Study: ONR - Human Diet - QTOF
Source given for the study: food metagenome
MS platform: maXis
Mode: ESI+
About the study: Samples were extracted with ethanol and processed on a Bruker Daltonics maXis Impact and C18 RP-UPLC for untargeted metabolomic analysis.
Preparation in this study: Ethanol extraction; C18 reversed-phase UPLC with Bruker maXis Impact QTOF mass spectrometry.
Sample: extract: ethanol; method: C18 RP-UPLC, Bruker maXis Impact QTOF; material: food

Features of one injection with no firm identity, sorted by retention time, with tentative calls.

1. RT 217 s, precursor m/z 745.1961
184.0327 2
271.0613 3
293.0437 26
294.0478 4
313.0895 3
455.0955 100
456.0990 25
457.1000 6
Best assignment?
Ion formula probably C33H38NaO18+.
Peak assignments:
  455.0955 = C21H20NaO10+

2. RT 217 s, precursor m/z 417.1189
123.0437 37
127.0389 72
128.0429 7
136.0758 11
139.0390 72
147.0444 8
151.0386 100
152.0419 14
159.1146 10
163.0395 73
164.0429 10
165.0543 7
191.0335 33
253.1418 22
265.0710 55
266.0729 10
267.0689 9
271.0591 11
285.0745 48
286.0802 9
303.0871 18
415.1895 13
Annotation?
Ion formula probably C21H21O9+.
Peak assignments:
  123.0437 = C7H7O2+
  127.0389 = C6H7O3+
  139.0390 = C7H7O3+
  147.0444 = C9H7O2+
  151.0386 = C8H7O3+
  163.0395 = C9H7O3+
  165.0543 = C9H9O3+
  191.0335 = C10H7O4+
  265.0710 = C13H13O6+ loss of C8H8O3
  303.0871 = C16H15O6+ loss of C5H6O3

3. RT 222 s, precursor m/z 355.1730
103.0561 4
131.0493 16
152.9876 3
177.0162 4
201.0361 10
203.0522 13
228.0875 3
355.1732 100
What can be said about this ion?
Ion formula probably C16H28NaO7+.
Chance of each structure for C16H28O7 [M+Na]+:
  0.11 C=CC(C)(CCC=C(C)CO)OC1OC(CO)C(O)C(O)C1O
  0.05 CC(C)=CCCC(C)=CC(O)OC1OC(CO)C(O)C(O)C1O
  0.04 CC(C)=CCCC(C)=CC(O)C1(O)OC(CO)C(O)C(O)C1O
  0.80 none of these
Peak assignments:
  131.0493 = C9H7O+
  203.0522 = C6H12NaO6+ loss of C10H16O
  355.1732 = precursor

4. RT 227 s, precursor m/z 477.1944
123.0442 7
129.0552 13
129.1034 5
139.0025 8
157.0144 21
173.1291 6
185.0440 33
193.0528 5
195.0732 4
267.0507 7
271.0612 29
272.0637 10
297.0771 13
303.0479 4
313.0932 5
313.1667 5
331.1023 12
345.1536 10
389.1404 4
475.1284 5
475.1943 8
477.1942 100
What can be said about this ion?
Fragments with one fitting formula: 173.1291 C8H17N2O2+, 129.0552 C6H9O3+, 123.0442 C7H7O2+.

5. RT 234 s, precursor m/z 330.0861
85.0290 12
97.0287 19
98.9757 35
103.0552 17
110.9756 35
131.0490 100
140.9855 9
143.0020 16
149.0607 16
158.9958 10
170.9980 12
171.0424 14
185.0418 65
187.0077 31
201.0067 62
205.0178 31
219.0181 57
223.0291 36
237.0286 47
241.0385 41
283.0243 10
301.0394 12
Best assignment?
Fragments with one fitting formula: 97.0287 C5H5O2+, 85.0290 C4H5O2+.

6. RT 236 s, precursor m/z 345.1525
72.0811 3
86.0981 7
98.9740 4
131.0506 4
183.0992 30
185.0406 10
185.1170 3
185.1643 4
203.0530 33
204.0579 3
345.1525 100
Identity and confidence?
Mass differences fit C6H10O5 to 183.0992. Fragments with one fitting formula: 72.0811 C4H10N+.

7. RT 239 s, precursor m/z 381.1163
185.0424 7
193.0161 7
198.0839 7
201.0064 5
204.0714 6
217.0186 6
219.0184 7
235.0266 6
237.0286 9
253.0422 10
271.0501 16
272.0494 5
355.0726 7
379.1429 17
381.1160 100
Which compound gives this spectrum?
Ion formula C16H22NaO9+; adduct and structure open. Another ion of the same compound would help confirm this.

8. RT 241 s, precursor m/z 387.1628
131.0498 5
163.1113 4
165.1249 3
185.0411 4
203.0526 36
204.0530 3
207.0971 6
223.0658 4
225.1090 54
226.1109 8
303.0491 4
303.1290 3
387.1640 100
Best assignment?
Likely formula C16H28O9 ([M+Na]+, ion C16H28NaO9+).

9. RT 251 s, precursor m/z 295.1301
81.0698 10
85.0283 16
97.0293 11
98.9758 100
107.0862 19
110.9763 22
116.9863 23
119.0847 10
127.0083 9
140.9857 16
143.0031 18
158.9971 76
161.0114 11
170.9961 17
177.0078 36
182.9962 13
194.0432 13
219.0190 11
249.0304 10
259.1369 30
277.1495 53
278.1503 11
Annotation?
Fragments with one fitting formula: 107.0862 C8H11+, 85.0283 C4H5O2+, 81.0698 C6H9+.

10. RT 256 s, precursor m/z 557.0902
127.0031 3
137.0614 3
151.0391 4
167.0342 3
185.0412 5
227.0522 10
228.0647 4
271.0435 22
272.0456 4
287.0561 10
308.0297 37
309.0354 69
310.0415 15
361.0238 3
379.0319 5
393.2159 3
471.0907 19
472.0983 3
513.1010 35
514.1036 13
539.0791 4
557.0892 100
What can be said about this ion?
Likely formula C24H22O14 ([M+Na]+, ion C24H22NaO14+). Class: Flavonoids.
Chance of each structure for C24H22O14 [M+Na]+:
  0.49 UNII-Y21Y84KXUM, O=C(O)CC(=O)OCC1OC(Oc2c(-c3ccc(O)cc3)oc3cc(O)cc(O)c3c2=O)C(O)C(O)C1O
  0.13 O=C(O)CC(=O)OC1C(O)C(CO)OC(Oc2c(-c3ccc(O)cc3)oc3cc(O)cc(O)c3c2=O)C1O
  0.11 O=C(O)CC(=O)OC1C(CO)OC(Oc2c(-c3ccc(O)cc3)oc3cc(O)cc(O)c3c2=O)C(O)C1O
  0.27 none of these
Peak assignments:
  127.0031 = C5H3O4+
  151.0391 = C8H7O3+
  167.0342 = C8H7O4+
  227.0522 = C8H12NaO6+
  271.0435 = C9H12NaO8+
  287.0561 = C15H11O6+
  308.0297 = C15H9NaO6+•
  471.0907 = C21H20NaO11+ loss of C3H2O3
  513.1010 = C23H22NaO12+ loss of CO2
  539.0791 = C24H20NaO13+ loss of H2O
  557.0892 = precursor

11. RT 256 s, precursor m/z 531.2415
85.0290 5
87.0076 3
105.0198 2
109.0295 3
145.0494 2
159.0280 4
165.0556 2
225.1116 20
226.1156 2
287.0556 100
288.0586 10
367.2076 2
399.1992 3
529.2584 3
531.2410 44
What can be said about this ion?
Unassigned.

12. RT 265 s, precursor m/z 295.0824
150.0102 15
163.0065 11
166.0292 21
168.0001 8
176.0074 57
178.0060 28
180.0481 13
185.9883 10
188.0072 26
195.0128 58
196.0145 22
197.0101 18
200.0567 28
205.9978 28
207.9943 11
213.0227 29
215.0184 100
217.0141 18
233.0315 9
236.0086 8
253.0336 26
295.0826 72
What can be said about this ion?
[M+H]+ of C12H14ClF3N2O; best candidate, uncertain: Triflumizole F, CCCOCC(N)=Nc1ccc(Cl)cc1C(F)(F)F. Class: Benzene and substituted derivatives.
Chance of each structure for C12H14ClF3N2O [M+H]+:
  0.68 Triflumizole F, CCCOCC(N)=Nc1ccc(Cl)cc1C(F)(F)F
  0.05 CC(C)NCC(=O)Nc1ccc(Cl)cc1C(F)(F)F
  0.27 none of these
Peak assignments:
  150.0102 = C8H5ClN+ loss of C4H10F3NO
  163.0065 = C5H5ClFN2O+ loss of C7H10F2
  166.0292 = C8H7ClN2+•
  176.0074 = C7H5ClF2N+ loss of C5H10FNO
  188.0072 = C8H5ClF2N+ loss of C4H10FNO
  195.0128 = C6H6ClF2N2O+ loss of C6H9F
  200.0567 = C9H7F3N2+•
  205.9978 = C8H4ClF3N+ loss of C4H11NO
  215.0184 = C9H6ClF2N2+ loss of C3H9FO
  236.0086 = C9H6ClF3NO+ loss of C3H9N
  295.0826 = precursor

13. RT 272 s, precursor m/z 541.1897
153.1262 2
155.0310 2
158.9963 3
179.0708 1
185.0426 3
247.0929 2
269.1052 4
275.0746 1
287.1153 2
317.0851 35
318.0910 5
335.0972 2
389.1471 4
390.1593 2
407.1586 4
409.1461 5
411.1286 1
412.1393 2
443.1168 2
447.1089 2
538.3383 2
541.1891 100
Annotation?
Likely formula C23H34O13 ([M+Na]+, ion C23H34NaO13+).
Peak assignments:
  153.1262 = C8H18NaO+
  155.0310 = C5H8NaO4+
  185.0426 = C6H10NaO5+
  317.0851 = C11H18NaO9+
  335.0972 = C13H19O10+
  409.1461 = C18H26NaO9+ loss of C5H8O4
  443.1168 = C17H24NaO12+ loss of C6H10O
  541.1891 = precursor

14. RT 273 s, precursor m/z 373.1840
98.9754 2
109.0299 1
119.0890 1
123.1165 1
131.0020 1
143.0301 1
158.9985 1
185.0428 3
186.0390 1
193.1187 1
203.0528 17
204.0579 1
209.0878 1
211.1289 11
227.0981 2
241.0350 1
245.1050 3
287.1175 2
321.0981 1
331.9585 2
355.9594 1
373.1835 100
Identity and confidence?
Likely formula C16H30O8 ([M+Na]+, ion C16H30NaO8+). A better scan would help confirm this.
Peak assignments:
  123.1165 = C9H15+
  185.0428 = C6H10NaO5+ loss of C10H20O3
  203.0528 = C6H12NaO6+ loss of C10H18O2
  373.1835 = precursor

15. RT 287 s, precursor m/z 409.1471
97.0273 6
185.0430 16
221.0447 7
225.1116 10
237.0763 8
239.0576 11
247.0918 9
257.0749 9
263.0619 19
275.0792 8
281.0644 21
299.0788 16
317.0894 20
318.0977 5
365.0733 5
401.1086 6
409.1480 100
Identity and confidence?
Ion formula C18H26NaO9+; adduct and structure open. Another ion of the same compound would help confirm this.

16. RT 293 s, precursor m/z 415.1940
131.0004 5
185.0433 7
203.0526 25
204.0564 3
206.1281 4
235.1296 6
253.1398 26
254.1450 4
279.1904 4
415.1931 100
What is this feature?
Mass differences fit C6H12O6 to 235.1296.

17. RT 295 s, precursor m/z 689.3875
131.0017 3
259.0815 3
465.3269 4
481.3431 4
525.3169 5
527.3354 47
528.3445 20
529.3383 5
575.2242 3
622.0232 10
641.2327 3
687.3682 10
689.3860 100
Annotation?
Likely formula C36H58O11 ([M+Na]+, ion C36H58NaO11+). Class: Prenol lipids.
Peak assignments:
  259.0815 = C11H15O7+
  527.3354 = C30H48NaO6+ loss of C6H10O5
  689.3860 = precursor

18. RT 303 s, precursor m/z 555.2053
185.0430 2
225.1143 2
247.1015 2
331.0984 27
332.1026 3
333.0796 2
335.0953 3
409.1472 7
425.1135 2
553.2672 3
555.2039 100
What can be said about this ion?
Ion formula C24H36NaO13+; adduct and structure open. Another ion of the same compound would help confirm this.

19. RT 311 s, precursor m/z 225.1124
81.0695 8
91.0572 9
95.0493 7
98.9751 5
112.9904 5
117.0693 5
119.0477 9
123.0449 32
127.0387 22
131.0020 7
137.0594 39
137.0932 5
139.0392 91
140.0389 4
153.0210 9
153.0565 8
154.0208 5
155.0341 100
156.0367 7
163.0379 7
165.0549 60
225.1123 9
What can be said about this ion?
[M+H]+ of C12H16O4; best candidate, uncertain: 2,4,6-trihydroxyphenylhexan-1-one, CCCCCC(=O)c1c(O)cc(O)cc1O. Class: Organooxygen compounds.
Chance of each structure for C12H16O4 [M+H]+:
  0.60 2,4,6-trihydroxyphenylhexan-1-one, CCCCCC(=O)c1c(O)cc(O)cc1O
  0.40 none of these
Peak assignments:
  81.0695 = C6H9+ loss of C6H8O4
  95.0493 = C6H7O+ loss of C6H10O3
  117.0693 = C9H9+ loss of C3H8O4
  123.0449 = C7H7O2+ loss of C5H10O2
  127.0387 = C6H7O3+ loss of C6H10O
  137.0594 = C8H9O2+ loss of C4H8O2
  139.0392 = C7H7O3+ loss of C5H10O
  155.0341 = C7H7O4+ loss of C5H10
  165.0549 = C9H9O3+ loss of C3H8O
  225.1123 = precursor

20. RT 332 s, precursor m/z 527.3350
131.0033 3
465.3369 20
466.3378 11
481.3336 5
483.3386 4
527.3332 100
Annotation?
Ion formula C30H48NaO6+; adduct and structure open.

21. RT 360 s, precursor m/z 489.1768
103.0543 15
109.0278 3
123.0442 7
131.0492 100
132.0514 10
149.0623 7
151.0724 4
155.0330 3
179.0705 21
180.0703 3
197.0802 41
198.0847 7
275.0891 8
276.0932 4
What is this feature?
Ion formula probably C25H29O10+.
Peak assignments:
  103.0543 = C8H7+
  123.0442 = C7H7O2+
  131.0492 = C9H7O+
  179.0705 = C10H11O3+
  197.0802 = C10H13O4+

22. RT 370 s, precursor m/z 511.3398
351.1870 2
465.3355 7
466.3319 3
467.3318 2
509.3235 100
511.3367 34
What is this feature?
Ion formula C30H48NaO5+; adduct and structure open.
